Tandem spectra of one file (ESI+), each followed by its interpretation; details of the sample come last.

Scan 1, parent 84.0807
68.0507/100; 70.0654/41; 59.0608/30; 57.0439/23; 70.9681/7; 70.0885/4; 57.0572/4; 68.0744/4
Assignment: Fragments with one fitting formula: 70.0654 C4H8N+. No confident formula. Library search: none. It comes off at 149 s.

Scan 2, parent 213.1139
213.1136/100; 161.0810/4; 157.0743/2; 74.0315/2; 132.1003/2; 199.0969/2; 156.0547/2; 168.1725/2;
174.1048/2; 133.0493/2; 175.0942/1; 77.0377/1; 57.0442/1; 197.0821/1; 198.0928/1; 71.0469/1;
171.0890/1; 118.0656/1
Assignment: Best ion formula, uncertain: C12H13N4+. A better scan would help confirm this. It comes off at 151 s.

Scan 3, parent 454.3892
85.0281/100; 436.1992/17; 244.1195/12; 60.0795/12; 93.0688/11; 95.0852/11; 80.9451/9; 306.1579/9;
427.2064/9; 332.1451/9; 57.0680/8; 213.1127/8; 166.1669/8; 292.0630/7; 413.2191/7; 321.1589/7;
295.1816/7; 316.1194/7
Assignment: Best ion formula, uncertain: C27H52NO4+. Estimated probability 0.76. It comes off at 152 s.
Annotated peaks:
- 85.0281 = C4H5O2+
- 93.0688 = C7H9+
- 95.0852 = C7H11+
- 213.1127 = C11H17O4+

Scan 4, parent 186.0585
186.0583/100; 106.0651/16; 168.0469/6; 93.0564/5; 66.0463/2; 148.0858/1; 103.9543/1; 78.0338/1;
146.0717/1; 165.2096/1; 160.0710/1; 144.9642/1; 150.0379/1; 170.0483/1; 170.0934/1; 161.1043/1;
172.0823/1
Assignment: Ion C8H12NO2S+, likely [M+H]+ of C8H11NO2S; structure open. Class: Pyridines and derivatives. A better scan would help confirm this. Estimated probability 0.93. It comes off at 154 s.
Annotated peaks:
- 78.0338 = C5H4N+
- 93.0564 = C6H7N+•
- 106.0651 = C7H8N+ (loss of CH4O2S)
- 150.0379 = C8H8NS+ (loss of 2 H2O)
- 168.0469 = C8H10NOS+ (loss of H2O)
- 186.0583 = C8H12NO2S+ (precursor)

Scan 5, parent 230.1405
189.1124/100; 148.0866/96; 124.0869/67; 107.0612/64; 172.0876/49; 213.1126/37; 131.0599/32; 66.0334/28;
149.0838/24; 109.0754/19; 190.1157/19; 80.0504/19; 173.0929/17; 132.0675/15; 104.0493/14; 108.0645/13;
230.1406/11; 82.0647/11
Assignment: Best ion formula, uncertain: C12H16N5+. Estimated probability 0.76. It comes off at 156 s.
Annotated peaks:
- 66.0334 = C4H4N+
- 80.0504 = C5H6N+
- 82.0647 = C5H8N+
- 104.0493 = C7H6N+
- 107.0612 = C6H7N2+
- 109.0754 = C6H9N2+
- 124.0869 = C6H10N3+
- 131.0599 = C8H7N2+ (loss of C4H9N3)
- 132.0675 = C8H8N2+•
- 148.0866 = C8H10N3+ (loss of C4H6N2)
- 172.0876 = C10H10N3+ (loss of C2H6N2)
- 189.1124 = C10H13N4+ (loss of C2H3N)
- 213.1126 = C12H13N4+ (loss of NH3)
- 230.1406 = C12H16N5+ (precursor)

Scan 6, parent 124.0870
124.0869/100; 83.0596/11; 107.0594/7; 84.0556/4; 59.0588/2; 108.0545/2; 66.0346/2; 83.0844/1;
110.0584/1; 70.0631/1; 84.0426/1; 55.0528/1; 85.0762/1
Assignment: The ion is C6H10N3+. Class: Diazines. A better scan would help confirm this. Estimated probability 0.98. It comes off at 158 s.
Annotated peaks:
- 66.0346 = C4H4N+ (loss of C2H6N2)
- 83.0596 = C4H7N2+ (loss of C2H3N)
- 84.0556 = C3H6N3+ (loss of C3H4)
- 85.0762 = C4H9N2+ (loss of C2HN)
- 107.0594 = C6H7N2+ (loss of NH3)
- 124.0869 = C6H10N3+ (precursor)

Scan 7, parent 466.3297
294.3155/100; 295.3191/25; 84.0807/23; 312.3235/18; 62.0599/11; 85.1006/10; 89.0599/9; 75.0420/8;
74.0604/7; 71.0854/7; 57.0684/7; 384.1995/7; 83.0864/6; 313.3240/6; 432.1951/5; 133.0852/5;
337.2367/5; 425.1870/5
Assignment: Likely the lipid LPE O-18:1 (C23H48NO6P, [M+H]+). Estimated probability 0.76. It comes off at 159 s.
Annotated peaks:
- 62.0599 = C2H8NO+
- 71.0854 = C5H11+
- 74.0604 = C3H8NO+
- 83.0864 = C6H11+
- 84.0807 = C5H10N+
- 85.1006 = C6H13+
- 294.3155 = C20H40N+

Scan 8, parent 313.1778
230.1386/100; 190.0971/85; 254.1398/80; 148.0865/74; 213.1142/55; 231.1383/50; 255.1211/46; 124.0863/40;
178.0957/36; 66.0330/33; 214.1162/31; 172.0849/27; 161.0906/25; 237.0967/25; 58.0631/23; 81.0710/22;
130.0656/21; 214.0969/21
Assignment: Fragments with one fitting formula: 148.0865 C8H10N3+, 124.0863 C6H10N3+. No confident formula. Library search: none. It comes off at 162 s.

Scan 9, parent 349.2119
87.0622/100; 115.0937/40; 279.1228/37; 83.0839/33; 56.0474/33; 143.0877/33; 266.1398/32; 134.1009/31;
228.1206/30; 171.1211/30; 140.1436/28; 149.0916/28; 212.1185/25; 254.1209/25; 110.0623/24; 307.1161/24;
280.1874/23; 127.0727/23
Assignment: Fragments with one fitting formula: 149.0916 C5H13N2O3+, 140.1436 C9H18N+. No confident formula. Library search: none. It comes off at 164 s.

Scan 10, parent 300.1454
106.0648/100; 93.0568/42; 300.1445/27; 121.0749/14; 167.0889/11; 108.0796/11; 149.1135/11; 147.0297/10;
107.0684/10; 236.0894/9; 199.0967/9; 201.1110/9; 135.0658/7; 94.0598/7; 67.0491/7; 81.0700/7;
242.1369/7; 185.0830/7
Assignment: Fragments with one fitting formula: 106.0648 C7H8N+, 81.0700 C6H9+. Ranked ion formulas (unconfirmed): C14H22NO6+ 0.42. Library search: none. It comes off at 165 s.

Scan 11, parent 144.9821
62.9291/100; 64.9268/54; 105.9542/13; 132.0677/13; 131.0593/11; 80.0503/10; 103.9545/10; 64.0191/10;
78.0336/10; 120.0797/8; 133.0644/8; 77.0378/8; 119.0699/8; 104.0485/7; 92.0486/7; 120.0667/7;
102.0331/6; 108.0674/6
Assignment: Likely inorganic or metal-containing ion. A better scan would help confirm this. Estimated probability 0.78. It comes off at 167 s.

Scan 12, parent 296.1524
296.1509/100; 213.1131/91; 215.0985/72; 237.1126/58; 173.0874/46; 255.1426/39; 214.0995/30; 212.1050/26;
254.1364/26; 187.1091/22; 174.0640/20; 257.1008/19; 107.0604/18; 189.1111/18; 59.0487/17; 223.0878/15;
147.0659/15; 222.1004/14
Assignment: Fragments with one fitting formula: 107.0604 C6H7N2+, 59.0487 C3H7O+. No confident formula. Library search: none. It comes off at 171 s.

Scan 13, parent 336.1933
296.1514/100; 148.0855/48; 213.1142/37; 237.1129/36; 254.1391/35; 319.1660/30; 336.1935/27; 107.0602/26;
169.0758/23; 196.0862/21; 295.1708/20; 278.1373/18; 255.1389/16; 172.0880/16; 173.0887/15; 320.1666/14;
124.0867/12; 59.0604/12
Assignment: Best ion formula, uncertain: C18H22N7+. This ion alone may not settle the call. It comes off at 175 s.

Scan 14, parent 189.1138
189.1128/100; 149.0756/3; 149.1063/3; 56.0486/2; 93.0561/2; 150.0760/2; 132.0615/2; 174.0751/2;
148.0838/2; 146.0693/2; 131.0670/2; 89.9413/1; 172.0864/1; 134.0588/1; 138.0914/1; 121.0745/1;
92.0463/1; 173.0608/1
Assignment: Best ion formula, uncertain: C10H13N4+. This ion alone may not settle the call. It comes off at 180 s.

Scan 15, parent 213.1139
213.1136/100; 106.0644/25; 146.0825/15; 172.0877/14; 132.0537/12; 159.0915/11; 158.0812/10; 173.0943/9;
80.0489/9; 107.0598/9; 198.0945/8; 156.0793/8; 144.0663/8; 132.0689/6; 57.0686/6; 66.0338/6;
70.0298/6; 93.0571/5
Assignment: Best ion formula, uncertain: C12H13N4+. It comes off at 182 s.

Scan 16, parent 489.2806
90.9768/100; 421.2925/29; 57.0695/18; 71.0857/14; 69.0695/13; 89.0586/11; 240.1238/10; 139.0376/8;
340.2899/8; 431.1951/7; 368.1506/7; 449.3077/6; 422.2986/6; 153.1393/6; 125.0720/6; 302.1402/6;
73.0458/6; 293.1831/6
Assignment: Fragments with one fitting formula: 71.0857 C5H11+, 69.0695 C5H9+, 57.0695 C4H9+. No confident formula. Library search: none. It comes off at 190 s.

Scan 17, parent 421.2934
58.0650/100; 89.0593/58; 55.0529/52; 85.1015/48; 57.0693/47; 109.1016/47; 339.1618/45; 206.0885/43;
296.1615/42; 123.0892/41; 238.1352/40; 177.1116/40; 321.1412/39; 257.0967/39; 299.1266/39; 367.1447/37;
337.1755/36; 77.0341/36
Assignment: Best ion formula, uncertain: C23H42NaO5+. This ion alone may not settle the call. Much of the strong signal is not assigned to this ion. It comes off at 192 s.

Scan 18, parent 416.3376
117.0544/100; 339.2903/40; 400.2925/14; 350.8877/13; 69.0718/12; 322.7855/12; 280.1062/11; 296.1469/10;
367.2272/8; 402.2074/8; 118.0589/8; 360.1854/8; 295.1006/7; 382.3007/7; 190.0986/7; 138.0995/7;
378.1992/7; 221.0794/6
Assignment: Best ion formula, uncertain: C23H46NO5+. It comes off at 193 s.
Annotated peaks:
- 117.0544 = C5H9O3+
- 339.2903 = C21H39O3+ (loss of C2H7NO2)

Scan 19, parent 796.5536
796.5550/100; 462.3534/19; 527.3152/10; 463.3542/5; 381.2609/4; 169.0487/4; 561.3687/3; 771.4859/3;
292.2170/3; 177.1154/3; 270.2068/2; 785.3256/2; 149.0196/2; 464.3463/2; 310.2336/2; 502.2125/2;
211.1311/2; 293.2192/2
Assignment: Best ion formula, uncertain: C42H79NNaO11+. This ion alone may not settle the call. Estimated probability 0.65. It comes off at 195 s.
Annotated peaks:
- 169.0487 = C8H9O4+
- 177.1154 = C11H15NO+•
- 211.1311 = C10H20NaO3+
- 270.2068 = C15H28NO3+
- 381.2609 = C20H38NaO5+
- 462.3534 = C26H49NNaO4+
- 796.5550 = C42H79NNaO11+ (precursor)

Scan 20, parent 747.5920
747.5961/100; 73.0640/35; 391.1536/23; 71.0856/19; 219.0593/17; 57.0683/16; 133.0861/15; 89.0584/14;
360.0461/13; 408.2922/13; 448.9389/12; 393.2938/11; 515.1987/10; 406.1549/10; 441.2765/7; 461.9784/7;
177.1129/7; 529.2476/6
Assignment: Fragments with one fitting formula: 133.0861 C6H13O3+, 71.0856 C5H11+. No confident formula. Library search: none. It comes off at 198 s.

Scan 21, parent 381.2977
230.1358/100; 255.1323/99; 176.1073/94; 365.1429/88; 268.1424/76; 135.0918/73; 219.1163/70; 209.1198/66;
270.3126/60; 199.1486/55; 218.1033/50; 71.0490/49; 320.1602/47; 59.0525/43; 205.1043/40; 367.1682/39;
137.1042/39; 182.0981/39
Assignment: Fragments with one fitting formula: 135.0918 C8H11N2+, 71.0490 C4H7O+. No confident formula. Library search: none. It comes off at 200 s.

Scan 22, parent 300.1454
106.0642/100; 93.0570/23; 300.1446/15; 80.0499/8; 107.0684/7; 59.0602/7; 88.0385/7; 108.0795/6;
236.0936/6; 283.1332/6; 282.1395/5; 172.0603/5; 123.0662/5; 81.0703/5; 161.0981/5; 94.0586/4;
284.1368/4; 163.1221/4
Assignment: Fragments with one fitting formula: 172.0603 C7H10NO4+, 123.0662 C5H7N4+, 80.0499 C5H6N+, 59.0602 C2H7N2+. No confident formula. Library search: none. It comes off at 202 s.

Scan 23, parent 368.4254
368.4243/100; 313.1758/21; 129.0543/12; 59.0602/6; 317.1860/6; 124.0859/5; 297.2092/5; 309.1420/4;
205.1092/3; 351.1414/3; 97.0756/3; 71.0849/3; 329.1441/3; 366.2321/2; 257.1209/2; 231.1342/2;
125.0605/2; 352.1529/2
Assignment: Best ion formula, uncertain: C25H54N+. It comes off at 203 s.

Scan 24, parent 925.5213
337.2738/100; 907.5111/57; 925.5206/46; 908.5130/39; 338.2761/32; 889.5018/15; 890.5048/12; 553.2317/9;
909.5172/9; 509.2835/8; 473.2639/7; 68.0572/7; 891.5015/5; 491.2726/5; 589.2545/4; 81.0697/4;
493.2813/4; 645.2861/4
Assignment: Likely CCCCCC=CCC=CCCCCCCCC(=O)OCC(O)COP(=O)(O)OCC(O)COP(=O)(O)OCC(O)COC(=O)CCCCCCCC=CCC=CCCCCC or a close isomer (C45H82O15P2, [M+H]+). Class: Glycerophospholipids. Estimated probability 0.75. It comes off at 210 s.
Candidates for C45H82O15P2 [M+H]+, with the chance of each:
- CCCCCC=CCC=CCCCCCCCC(=O)OCC(O)COP(=O)(O)OCC(O)COP(=O)(O)OCC(O)COC(=O)CCCCCCCC=CCC=CCCCCC: 75%
- none of these: 25%
Annotated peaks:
- 337.2738 = C21H37O3+
- 491.2726 = C38H35+
- 553.2317 = C24H43O10P2+
- 889.5018 = C45H79O13P2+ (loss of 2 H2O)
- 890.5048 = C45H80O13P2+•
- 907.5111 = C45H81O14P2+ (loss of H2O)
- 925.5206 = C45H83O15P2+ (precursor)

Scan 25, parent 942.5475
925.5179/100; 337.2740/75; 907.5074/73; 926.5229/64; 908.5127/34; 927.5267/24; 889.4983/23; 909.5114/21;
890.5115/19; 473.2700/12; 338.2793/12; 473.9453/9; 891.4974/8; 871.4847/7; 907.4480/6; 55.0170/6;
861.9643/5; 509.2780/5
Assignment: Best ion formula, uncertain: C54H76N3O11+. Estimated probability 0.59. It comes off at 211 s.
Annotated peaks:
- 55.0170 = C3H3O+
- 337.2740 = C21H37O3+
- 509.2780 = C33H37N2O3+
- 889.4983 = C54H69N2O9+ (loss of 2 H2O + NH3)
- 907.5074 = C54H71N2O10+ (loss of H2O + NH3)
- 909.5114 = C53H71N3O10+•
- 925.5179 = C54H73N2O11+ (loss of NH3)

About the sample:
Organism or sample type: Mus musculus
Method: lipidomics CSH positive MS/MS
Material: gastric antrum isolated glands
Study: Metabolomics Workbench ST000354 - GNPS - Metabolite comparison of mouse gastric tissue and glands
MassIVE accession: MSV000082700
